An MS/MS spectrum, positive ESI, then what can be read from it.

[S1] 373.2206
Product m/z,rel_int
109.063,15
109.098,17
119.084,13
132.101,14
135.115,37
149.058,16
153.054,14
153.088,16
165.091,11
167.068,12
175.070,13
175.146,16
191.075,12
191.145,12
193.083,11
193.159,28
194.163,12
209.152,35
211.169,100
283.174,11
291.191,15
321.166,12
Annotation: The ion is C19H33O7+. This scan alone may not settle the call. Elutes at 3.3 min.

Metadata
Species: Homo sapiens
MS platform: maXis
Study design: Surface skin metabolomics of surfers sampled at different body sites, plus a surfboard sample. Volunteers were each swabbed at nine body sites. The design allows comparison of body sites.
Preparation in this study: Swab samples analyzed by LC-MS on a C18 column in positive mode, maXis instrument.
Method: C18 column, positive mode, maXis
Material: skin swab, head
Dataset: Surferbiome London
